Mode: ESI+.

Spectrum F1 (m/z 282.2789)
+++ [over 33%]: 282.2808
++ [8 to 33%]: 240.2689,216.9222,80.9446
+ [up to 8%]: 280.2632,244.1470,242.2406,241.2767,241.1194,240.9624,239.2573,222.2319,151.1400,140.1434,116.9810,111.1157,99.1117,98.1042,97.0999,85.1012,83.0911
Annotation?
Ion formula C18H36NO+; adduct and structure open. This scan alone may not settle the call. Retention time: 14.6 min.

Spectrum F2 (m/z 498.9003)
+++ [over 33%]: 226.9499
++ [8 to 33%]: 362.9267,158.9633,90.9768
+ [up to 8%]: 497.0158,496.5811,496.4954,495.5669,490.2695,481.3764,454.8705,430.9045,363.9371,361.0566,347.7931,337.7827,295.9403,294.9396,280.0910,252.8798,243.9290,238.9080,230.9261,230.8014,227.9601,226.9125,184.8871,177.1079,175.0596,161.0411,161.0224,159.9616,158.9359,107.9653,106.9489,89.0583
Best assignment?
Reads as inorganic or metal-containing ion. Confidence 0.80. Retention time: 14.6 min.

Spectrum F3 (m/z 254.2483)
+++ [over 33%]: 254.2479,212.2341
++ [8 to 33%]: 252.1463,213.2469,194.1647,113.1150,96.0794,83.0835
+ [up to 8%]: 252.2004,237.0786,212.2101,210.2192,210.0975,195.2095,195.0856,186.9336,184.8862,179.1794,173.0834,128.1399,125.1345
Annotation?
Ion formula C16H32NO+; adduct and structure open. This scan alone may not settle the call. Retention time: 14.6 min.

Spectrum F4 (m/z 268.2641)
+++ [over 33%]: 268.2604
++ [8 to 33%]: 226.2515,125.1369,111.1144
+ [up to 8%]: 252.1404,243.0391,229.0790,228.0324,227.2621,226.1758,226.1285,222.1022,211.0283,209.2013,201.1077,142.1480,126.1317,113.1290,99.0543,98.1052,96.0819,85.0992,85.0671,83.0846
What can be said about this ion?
Ion formula probably C17H34NO+. Retention time: 14.6 min.

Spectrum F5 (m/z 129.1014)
+++ [over 33%]: 129.1021 [C6H13N2O+ precursor]
++ [8 to 33%]: 88.0756 [C4H10NO+ (C2H3N lost)],87.0909 [C4H11N2+ (C2H2O lost)]
+ [up to 8%]: 117.9811,99.0874,87.0563 [C3H7N2O+ (C3H6 lost)],85.0376
Annotation?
Ion formula probably C6H13N2O+. Confidence 0.54. Retention time: 14.6 min.

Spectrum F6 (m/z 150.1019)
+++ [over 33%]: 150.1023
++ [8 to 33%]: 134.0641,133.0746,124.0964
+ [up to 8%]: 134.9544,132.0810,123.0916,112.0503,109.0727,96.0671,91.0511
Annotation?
Ion formula probably C8H12N3+. This scan alone may not settle the call. Retention time: 14.6 min.

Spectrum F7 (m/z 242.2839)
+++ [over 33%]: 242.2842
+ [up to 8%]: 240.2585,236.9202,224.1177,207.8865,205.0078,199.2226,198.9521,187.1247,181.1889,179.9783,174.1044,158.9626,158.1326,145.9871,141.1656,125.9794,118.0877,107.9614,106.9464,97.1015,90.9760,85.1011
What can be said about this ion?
Ion formula probably C16H36N+. Retention time: 14.6 min.

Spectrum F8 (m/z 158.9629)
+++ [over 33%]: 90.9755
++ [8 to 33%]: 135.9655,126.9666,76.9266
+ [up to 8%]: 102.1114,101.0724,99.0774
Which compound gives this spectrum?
Likely salt cluster ion: C2H2O4Na3+. This scan alone may not settle the call. Confidence 0.95. Retention time: 14.6 min.

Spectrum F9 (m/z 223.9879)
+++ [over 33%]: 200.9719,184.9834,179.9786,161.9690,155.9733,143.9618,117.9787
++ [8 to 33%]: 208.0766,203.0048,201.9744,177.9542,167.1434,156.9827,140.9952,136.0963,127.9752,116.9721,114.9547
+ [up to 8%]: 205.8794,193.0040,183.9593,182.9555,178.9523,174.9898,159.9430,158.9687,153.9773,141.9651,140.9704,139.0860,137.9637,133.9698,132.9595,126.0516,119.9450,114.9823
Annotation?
Reads as inorganic or metal-containing ion. Confidence 0.80. Retention time: 14.6 min.

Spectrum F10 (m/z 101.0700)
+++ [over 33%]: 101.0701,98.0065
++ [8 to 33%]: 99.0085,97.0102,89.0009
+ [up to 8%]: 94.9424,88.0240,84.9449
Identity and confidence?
Ion formula C4H9N2O+; adduct and structure open. This scan alone may not settle the call. Retention time: 14.6 min.

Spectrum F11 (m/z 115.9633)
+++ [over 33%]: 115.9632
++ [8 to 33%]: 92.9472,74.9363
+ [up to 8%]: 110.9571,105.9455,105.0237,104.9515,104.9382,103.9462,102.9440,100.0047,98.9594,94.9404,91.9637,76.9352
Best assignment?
Reads as inorganic or metal-containing ion. Confidence 0.80. Retention time: 14.7 min.

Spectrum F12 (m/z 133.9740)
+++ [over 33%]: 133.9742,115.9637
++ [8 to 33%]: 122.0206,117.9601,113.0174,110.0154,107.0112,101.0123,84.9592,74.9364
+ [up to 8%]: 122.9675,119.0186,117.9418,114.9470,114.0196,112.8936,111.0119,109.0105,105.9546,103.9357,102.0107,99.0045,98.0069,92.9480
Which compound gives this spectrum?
Reads as inorganic or metal-containing ion. This scan alone may not settle the call. Confidence 0.78. Retention time: 14.7 min.

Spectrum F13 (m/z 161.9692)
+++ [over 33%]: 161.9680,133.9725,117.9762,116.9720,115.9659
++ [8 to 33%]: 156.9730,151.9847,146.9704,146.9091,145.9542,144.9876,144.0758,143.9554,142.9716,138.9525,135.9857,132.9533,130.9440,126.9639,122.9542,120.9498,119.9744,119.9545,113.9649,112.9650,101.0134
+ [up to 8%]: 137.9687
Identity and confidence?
Reads as inorganic or metal-containing ion. This scan alone may not settle the call. Confidence 0.78. Retention time: 14.7 min.

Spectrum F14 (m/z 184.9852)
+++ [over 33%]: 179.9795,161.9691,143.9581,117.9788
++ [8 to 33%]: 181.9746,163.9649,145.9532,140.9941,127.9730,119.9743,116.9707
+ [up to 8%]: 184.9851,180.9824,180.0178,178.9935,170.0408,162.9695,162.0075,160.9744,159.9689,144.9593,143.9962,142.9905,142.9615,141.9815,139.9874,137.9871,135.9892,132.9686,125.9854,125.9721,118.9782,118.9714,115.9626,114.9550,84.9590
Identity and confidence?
Reads as inorganic or metal-containing ion. Confidence 0.80. Retention time: 14.7 min.

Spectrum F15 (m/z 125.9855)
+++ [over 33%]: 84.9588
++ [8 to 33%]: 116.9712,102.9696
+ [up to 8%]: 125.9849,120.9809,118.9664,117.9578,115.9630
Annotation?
Reads as inorganic or metal-containing ion. Confidence 0.80. Retention time: 14.7 min.

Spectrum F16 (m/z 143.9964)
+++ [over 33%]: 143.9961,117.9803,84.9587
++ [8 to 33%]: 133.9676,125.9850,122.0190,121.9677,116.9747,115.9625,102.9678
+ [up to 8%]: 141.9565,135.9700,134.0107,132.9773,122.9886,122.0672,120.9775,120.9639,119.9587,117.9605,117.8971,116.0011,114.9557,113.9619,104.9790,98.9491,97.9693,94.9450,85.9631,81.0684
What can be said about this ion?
Reads as inorganic or metal-containing ion. Confidence 0.80. Retention time: 14.7 min.

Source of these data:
Organism: Citrus sinensis
Mass spectrometer: maXis 4G
Preparation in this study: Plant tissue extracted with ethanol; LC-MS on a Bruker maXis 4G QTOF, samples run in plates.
Hlb disease rating: 5
Genotype: rootstock: Swingle
Health: Sick
Material: Budwood
Strain: Hamlin
Project: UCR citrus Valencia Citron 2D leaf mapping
